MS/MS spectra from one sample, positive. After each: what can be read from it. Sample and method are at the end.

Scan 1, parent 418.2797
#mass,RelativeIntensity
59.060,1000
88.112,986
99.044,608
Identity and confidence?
Ion formula C21H40NO7+; adduct and structure open. A better scan would help confirm this. Confidence 0.90. The spectrum may be mixed. Eluted at 4.3 min. CE 30.

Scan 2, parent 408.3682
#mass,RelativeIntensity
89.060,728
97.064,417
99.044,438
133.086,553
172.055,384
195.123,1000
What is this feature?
Likely formula C22H46O5 ([M+NH4]+, ion C22H50NO5+). Class: Organooxygen compounds. Confidence 0.80. The spectrum may be mixed. Eluted at 4.2 min. CE 30.
Candidates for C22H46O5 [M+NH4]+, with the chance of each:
  2-[2-[2-(2-tetradecoxyethoxy)ethoxy]ethoxy]ethanol, CCCCCCCCCCCCCCOCCOCCOCCOCCO: 0.29
  CCCCCCCCCCCCC(C)OCCOCCOCCOCCO (in silico): 0.03
  none of these: 0.68

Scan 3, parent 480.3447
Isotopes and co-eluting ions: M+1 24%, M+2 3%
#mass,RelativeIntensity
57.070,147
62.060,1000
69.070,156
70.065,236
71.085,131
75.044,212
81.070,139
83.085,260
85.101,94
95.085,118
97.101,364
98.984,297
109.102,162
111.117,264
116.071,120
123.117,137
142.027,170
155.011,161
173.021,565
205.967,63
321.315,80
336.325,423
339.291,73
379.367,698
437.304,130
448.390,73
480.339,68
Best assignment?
Assigned ions: 336.325 C22H42NO+, 173.021 C3H10O6P+, 62.060 C2H8NO+. Probably LPE O-19:1, C24H50NO6P, as [M+H]+. Confidence 0.77. Eluted at 4.3 min. CE 30.

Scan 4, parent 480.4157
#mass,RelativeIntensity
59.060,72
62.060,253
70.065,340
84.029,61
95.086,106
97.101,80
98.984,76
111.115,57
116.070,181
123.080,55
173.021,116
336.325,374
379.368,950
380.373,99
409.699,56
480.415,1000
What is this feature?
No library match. Tentative formulas, best first: C28H54N3O3+ 0.81. Top candidate: [M+H]+ of C28H53N3O3. Under C28H54N3O3+: assigned ions: 379.368 C24H47N2O+, 336.325 C22H42NO+, 70.065 C4H8N+, 62.060 C2H8NO+. The spectrum may be mixed. Eluted at 4.3 min. CE 30.

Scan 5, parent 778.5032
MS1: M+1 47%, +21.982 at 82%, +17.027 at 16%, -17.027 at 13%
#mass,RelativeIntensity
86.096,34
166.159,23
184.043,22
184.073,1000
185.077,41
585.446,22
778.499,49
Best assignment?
Best ion formula, uncertain: C43H73NO9P+. This ion alone may not settle the call. Confidence 0.57. Eluted at 4.3 min. CE 30.

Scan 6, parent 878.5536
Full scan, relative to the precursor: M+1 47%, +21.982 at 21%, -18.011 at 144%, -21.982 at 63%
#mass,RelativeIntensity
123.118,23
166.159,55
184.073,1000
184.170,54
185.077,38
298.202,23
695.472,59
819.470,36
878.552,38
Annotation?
Best ion formula, uncertain: C48H81NO11P+. Confidence 0.58. Eluted at 4.3 min. CE 30.

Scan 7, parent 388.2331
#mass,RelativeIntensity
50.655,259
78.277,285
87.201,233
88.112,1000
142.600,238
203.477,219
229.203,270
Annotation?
Best ion formula, uncertain: C19H34NO7+. This ion alone may not settle the call. Confidence 0.68. The spectrum may be mixed. Eluted at 4.3 min. CE 30.

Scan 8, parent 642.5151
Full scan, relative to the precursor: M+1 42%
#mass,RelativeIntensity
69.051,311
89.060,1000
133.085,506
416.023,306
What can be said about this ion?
Assigned ions: 133.085 C6H13O3+, 89.060 C4H9O2+. Likely formula C33H68O10 ([M+NH4]+, ion C33H72NO10+). Confidence 0.71. Eluted at 4.3 min. CE 30.
Candidates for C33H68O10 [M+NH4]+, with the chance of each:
  CCCCCCCCCCCCCCCOCCOCCOCCOCCOCCOCCOCCOCCOCCO: 0.18
  none of these: 0.82

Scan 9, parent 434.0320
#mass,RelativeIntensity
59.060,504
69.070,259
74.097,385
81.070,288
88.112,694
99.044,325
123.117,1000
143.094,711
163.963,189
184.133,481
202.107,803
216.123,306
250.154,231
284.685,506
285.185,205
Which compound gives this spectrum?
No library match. Tentative formulas, best first: C16H18BrN3NaO5+ 0.10. Fragments with one fitting formula: 123.117 C9H15+, 99.044 C5H7O2+, 88.112 C5H14N+, 74.097 C4H12N+, 59.060 C2H7N2+. The spectrum may be mixed. Eluted at 4.2 min. CE 30.

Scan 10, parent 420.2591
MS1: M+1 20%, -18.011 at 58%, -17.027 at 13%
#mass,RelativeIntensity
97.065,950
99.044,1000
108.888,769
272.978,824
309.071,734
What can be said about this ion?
Best ion formula, uncertain: C20H38NO8+. Some main peaks are unassigned, so the spectrum may be mixed. Eluted at 4.3 min. CE 30.

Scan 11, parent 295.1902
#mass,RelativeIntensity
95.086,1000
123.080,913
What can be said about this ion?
Best ion formula, uncertain: C17H27O4+. A better scan would help confirm this. Confidence 0.85. The spectrum may be mixed. Eluted at 4.3 min. CE 30.
Candidates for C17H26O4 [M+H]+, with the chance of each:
  Phytuberin, CC(=O)OC(C)(C)C1CCC2(C)COC3(C)C=COC23C1: 0.28
  3-(3,4-diacetyl-5-methylcyclohexyl)hexane-2,5-dione, CC(=O)CC(C(C)=O)C1CC(C)C(C(C)=O)C(C(C)=O)C1: 0.03
  none of these: 0.69

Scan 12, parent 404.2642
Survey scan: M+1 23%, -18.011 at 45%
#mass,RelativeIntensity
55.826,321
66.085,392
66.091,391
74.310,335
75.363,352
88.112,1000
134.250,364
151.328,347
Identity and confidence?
Best ion formula, uncertain: C20H38NO7+. A better scan would help confirm this. Some main peaks are unassigned, so the spectrum may be mixed. Eluted at 4.3 min. CE 30.

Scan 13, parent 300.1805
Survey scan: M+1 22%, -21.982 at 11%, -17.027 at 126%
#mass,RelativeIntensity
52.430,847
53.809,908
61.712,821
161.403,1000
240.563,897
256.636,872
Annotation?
Ion formula C15H26NO5+; adduct and structure open. A better scan would help confirm this. Some main peaks are unassigned, so the spectrum may be mixed. Eluted at 4.3 min. CE 30.

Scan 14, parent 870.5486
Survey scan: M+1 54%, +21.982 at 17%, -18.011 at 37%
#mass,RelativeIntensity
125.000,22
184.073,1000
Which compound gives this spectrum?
Best ion formula, uncertain: C46H81NO12P+. Confidence 0.82. Eluted at 4.3 min. CE 30.
Candidates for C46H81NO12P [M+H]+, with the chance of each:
  CCCCCC(O)C=CC1C(=O)CC(O)C1CCCCCCC(=O)OCC(COP(=O)(O)OCC[N+](C)(C)C)OC(=O)CCCCCCCCc1oc(CCC)c(C)c1C: 0.06
  CCCCCC(O)C=CC1C(=O)CC(O)C1CCCCCCC(=O)OC(COC(=O)CCCCCCCCc1oc(CCC)c(C)c1C)COP(=O)(O)OCC[N+](C)(C)C: 0.06
  none of these: 0.88

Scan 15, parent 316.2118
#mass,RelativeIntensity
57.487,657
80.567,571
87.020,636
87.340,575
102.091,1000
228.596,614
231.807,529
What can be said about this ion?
Best ion formula, uncertain: C16H30NO5+. Some main peaks are unassigned, so the spectrum may be mixed. The spectrum may be mixed. Eluted at 4.3 min. CE 30.

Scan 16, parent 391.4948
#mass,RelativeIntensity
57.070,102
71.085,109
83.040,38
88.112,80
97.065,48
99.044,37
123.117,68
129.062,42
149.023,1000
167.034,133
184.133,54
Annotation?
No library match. No confident formula. Fragments with one fitting formula: 123.117 C9H15+, 88.112 C5H14N+, 71.085 C5H11+, 57.070 C4H9+. The spectrum may be mixed. Eluted at 4.3 min. CE 30.

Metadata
Source: Caenorhabditis elegans
Mass spectrometer: Thermo Orbitrap ID-X Tribrid
Time: day 1 adult
Method: positive mode lipidomics, C18
Material: whole worms (day 1 adults)
Genotype: wild type
Medium: NGM plates with OP50, 51 mM NaCl
Run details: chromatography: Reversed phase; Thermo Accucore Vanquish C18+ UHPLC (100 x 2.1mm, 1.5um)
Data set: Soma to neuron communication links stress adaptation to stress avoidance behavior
